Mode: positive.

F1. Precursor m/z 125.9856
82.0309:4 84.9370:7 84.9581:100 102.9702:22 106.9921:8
Reads as calcium adduct ion (CaC3H4NO2+). This scan alone may not settle the call. Estimated probability 0.84. RT = 66 s

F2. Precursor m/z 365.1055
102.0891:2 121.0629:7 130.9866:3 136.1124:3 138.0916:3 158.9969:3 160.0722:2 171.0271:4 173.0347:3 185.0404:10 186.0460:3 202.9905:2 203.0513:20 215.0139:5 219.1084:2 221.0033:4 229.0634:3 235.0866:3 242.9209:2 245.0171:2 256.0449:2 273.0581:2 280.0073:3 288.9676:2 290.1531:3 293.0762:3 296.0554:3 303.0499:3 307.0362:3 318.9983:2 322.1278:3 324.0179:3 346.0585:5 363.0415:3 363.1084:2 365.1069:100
Ion formula C12H22NaO11+; adduct and structure open. This scan alone may not settle the call. RT = 20 s

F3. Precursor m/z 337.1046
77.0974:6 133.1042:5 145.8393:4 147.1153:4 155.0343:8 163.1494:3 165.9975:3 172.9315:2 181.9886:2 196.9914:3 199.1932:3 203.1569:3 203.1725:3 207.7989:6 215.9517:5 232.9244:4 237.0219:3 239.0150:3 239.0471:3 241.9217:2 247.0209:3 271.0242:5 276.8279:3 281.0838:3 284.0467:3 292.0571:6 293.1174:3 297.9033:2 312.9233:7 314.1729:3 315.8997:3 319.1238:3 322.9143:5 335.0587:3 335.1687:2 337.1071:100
Best ion formula, uncertain: C18H18NaO5+. This scan alone may not settle the call. RT = 63 s

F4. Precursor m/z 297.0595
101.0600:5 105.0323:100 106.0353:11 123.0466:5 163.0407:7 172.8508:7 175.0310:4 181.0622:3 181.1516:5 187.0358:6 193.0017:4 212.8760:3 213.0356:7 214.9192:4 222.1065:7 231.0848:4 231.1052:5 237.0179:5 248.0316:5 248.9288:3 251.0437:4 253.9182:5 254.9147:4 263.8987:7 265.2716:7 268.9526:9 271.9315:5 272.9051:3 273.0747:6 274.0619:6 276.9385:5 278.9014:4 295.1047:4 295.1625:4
Best ion formula, uncertain: C13H13O8+. This scan alone may not settle the call. Estimated probability 0.80. RT = 70 s

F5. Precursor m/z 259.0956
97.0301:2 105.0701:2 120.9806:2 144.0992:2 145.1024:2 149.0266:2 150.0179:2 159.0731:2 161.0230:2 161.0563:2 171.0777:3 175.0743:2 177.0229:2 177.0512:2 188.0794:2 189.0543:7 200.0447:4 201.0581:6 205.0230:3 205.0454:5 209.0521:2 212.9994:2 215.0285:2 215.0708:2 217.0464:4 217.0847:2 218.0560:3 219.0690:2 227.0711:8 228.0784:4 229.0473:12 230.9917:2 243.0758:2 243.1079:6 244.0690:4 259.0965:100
Ion formula C15H15O4+; adduct and structure open. RT = 20 s

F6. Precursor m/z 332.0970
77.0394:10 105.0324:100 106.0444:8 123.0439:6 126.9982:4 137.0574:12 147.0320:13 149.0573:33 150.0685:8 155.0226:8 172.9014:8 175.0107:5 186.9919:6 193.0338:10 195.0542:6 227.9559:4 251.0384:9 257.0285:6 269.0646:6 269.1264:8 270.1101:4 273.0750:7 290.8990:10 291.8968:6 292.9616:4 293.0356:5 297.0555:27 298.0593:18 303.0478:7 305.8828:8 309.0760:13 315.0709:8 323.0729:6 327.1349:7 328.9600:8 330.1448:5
Likely formula C13H14O9 ([M+NH4]+, ion C13H18NO9+). This scan alone may not settle the call. Estimated probability 0.93. RT = 68 s.
Possible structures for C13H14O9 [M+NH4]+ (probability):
  2-benzoyloxy-3,4,5-trihydroxyhexanedioic acid, O=C(OC(C(=O)O)C(O)C(O)C(O)C(=O)O)c1ccccc1: 0.45
  O=C(OC(C(O)C(=O)O)C(O)C(O)C(=O)O)c1ccccc1 (in silico): 0.04
  not listed: 0.51

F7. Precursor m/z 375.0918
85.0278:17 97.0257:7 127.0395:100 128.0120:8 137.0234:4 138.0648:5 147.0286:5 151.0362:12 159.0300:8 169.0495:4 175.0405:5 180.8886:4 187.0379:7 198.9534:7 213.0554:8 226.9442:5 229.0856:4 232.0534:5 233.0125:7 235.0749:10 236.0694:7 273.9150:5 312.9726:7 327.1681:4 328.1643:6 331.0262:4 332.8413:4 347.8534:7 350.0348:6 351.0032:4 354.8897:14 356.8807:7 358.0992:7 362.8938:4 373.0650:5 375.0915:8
Likely formula C15H18O11 ([M+H]+, ion C15H19O11+). Estimated probability 0.72. RT = 64 s

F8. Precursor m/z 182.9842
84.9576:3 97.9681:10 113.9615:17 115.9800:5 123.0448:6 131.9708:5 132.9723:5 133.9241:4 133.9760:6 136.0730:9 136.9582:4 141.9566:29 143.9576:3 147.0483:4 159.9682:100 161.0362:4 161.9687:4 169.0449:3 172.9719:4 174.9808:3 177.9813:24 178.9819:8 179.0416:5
Reads as inorganic or metal-containing ion. Estimated probability 0.80. RT = 28 s

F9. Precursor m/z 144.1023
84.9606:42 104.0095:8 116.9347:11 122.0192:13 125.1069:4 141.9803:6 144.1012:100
Best ion formula, uncertain: C7H14NO2+. RT = 29 s

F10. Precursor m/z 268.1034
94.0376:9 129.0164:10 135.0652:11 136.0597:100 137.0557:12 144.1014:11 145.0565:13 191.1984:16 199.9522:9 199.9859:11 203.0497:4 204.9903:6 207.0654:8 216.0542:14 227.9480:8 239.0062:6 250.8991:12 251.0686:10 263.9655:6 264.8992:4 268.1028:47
Likely formula C10H13N5O4 ([M+H]+, ion C10H14N5O4+). Class: Purine nucleosides. Estimated probability 0.79. RT = 21 s.
Possible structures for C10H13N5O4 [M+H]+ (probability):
  Adenosine, Nc1ncnc2c1ncn2C1OC(CO)C(O)C1O: 0.24
  not listed: 0.76

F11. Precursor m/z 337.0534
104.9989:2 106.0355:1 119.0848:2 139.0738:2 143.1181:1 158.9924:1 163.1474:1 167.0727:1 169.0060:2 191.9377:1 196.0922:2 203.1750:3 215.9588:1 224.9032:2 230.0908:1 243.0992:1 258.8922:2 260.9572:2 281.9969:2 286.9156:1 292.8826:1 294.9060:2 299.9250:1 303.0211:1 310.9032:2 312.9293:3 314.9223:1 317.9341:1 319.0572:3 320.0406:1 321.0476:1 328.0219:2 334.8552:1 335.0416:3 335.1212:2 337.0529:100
Best ion formula, uncertain: C14H10N4NaO5+. This ion alone may not settle the call. RT = 68 s

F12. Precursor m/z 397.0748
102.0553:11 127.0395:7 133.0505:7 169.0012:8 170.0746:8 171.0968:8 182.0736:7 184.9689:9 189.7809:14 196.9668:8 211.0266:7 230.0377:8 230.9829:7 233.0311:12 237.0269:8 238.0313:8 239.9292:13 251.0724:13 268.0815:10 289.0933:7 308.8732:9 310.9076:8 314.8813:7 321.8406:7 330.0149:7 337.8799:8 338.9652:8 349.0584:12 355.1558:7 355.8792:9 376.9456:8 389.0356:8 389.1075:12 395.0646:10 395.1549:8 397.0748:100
Best ion formula, uncertain: C15H18NaO11+. This ion alone may not settle the call. RT = 66 s

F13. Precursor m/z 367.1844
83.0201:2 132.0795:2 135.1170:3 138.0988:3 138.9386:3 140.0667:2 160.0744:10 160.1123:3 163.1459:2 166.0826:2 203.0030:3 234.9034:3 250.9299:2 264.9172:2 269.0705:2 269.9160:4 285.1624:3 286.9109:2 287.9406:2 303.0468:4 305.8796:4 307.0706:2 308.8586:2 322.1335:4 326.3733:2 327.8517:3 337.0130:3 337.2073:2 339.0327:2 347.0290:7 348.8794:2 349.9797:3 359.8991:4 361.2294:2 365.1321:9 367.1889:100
Ion formula C18H27N2O6+; adduct and structure open. This scan alone may not settle the call. RT = 41 s

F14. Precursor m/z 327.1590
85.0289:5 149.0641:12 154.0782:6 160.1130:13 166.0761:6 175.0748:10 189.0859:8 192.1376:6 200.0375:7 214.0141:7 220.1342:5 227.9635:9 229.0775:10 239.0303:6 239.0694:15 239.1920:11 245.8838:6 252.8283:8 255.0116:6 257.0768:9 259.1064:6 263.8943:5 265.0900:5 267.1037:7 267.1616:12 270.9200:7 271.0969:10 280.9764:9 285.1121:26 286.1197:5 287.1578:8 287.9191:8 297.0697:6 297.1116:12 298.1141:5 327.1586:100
Ion formula C20H23O4+; adduct and structure open. RT = 62 s

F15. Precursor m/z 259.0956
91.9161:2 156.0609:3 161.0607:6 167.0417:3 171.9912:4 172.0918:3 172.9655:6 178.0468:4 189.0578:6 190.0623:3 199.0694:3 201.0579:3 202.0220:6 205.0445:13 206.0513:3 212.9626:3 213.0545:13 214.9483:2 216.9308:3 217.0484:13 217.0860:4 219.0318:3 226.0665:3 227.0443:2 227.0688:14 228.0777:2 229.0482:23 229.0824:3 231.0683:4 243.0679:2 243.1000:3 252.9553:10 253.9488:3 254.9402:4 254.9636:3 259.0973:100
Fragment formulas: 229.0482 C13H9O4+, 227.0688 C14H11O3+, 217.0484 C12H9O4+. Likely formula C15H14O4 ([M+H]+, ion C15H15O4+). RT = 56 s

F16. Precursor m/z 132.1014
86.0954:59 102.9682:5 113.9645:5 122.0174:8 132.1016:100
Tentatively Leucine, CC(C)CC(N)C(=O)O or a related isomer (C6H13NO2, [M+H]+). Class: Carboxylic acids and derivatives. Estimated probability 0.60. RT = 24 s.
Possible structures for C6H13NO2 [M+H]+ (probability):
  Leucine, CC(C)CC(N)C(=O)O: 0.60
  Isoleucine, CCC(C)C(N)C(=O)O: 0.06
  not listed: 0.34

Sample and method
Sample origin: Citrus sinensis
Mass spectrometer: maXis 4G
Preparation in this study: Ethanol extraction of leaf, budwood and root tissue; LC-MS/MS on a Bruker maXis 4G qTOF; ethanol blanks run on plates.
Strain: Ruby Red scion
Health: Non-Survivor
Genotype: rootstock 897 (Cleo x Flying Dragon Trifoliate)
Extract: ethanol
Setting: orchard grove
Material: Budwood
Disease rating: 3
Study: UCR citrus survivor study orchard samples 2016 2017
